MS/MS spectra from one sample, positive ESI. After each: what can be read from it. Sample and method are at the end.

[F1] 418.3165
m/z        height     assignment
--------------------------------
143.0711   999        C7H11O3+
189.1131   894        C9H17O4+
111.0814   785        C7H11O+
115.0763   783        C6H11O2+
111.0451   727        C6H7O2+
161.0819   707        C7H13O4+
83.0867    643        C6H11+
129.0555   542        C6H9O3+
69.0711    518        C5H9+
203.1288   470        C10H19O4+
175.0977   468        C8H15O4+
95.0866    454        C7H11+
81.0710    413        C6H9+
121.1021   407
97.0658    351        C6H9O+
125.0970   343        C8H13O+
135.1177   341        C10H15+
109.1022   332        C8H13+
157.0870   322        C8H13O3+
55.0555    320        C4H7+
217.1442   316        C11H21O4+
129.0919   308        C7H13O2+
231.1601   294        C12H23O4+ loss of C10H21NO2
97.1022    286        C7H13+
107.0866   285        C8H11+
139.1124   282        C9H15O+
149.1336   248        C11H17+
101.0607   245        C5H9O2+
Ion C22H44NO6+, likely [M+NH4]+ of C22H40O6; structure open. Eluted at 13.4 min.

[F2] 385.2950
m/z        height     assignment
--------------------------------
95.0865    999        C7H11+
81.0710    909        C6H9+
109.1020   727        C8H13+
303.2333   511        C20H31O2+ loss of C2H10O3
121.1018   443
67.0553    430        C5H7+
69.0710    403        C5H9+
93.0709    358        C7H9+
321.2433   355        C20H33O3+ loss of C2H8O2
107.0866   349        C8H11+
123.1177   349        C9H15+
319.2649   344        C21H35O2+ loss of CH6O3
83.0866    341        C6H11+
97.1020    321        C7H13+
135.1175   316        C10H15+
119.0864   307        C9H11+
133.1017   298
275.2382   247        C19H31O+ loss of C3H10O4
147.1173   237        C11H15+
385.2977   235        C22H41O5+ (precursor)
293.2495   225        C19H33O2+ loss of C3H8O3
55.0553    224        C4H7+
105.0707   223        C8H9+
99.0816    216        C6H11O+
57.0710    213        C4H9+
137.1332   211        C10H17+
149.1328   209        C11H17+
175.1494   196        C13H19+
Ion C22H41O5+, likely [M+H]+ of C22H40O5; structure open. Eluted at 13.3 min.

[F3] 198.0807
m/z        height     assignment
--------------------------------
198.0815   999        C7H12N5S+ (precursor)
91.0552    585
91.0334    102        C2H7N2S+ loss of C5H5N3
83.0613    68         C4H7N2+ loss of C3H5N3S
108.0565   46         C5H6N3+ loss of C2H6N2S
181.1022   34
115.9647   33
133.9756   33
126.0667   32
125.0827   31         C5H9N4+ loss of C2H3NS
156.0597   30         C6H10N3S+ loss of CH2N2
95.0862    26
150.0781   25         C6H8N5+ loss of CH4S
116.0284   24         C3H6N3S+ loss of C4H6N2
106.0657   21
92.0586    21
158.1545   21
109.1019   19
156.0342   18
85.0657    17
81.0707    17
57.0710    17
69.0709    16
124.0768   16
123.0810   16
74.0974    16
86.0612    14
119.0861   13
Ion C7H12N5S+, likely [M+H]+ of C7H11N5S; structure open. Class: Triazines. Eluted at 13.3 min.
Candidates for C7H11N5S [M+H]+, with the chance of each: 2-N-cyclopropyl-6-methylsulfanyl-1,3,5-triazine-2,4-diamine, CSc1nc(N)nc(NC2CC2)n1, p=0.10 | 6-methylsulfanyl-2-N-prop-2-enyl-1,3,5-triazine-2,4-diamine, C=CCNc1nc(N)nc(SC)n1, p=0.10 | something else, p=0.80

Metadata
Listed for the study as a whole: Synechococcus, environmental samples
Instrument: Q Exactive
Material: marine DOM
Method: Pos mode, MS2
Data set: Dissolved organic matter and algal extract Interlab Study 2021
Keywords: Marine water, Phytoplankton
Repository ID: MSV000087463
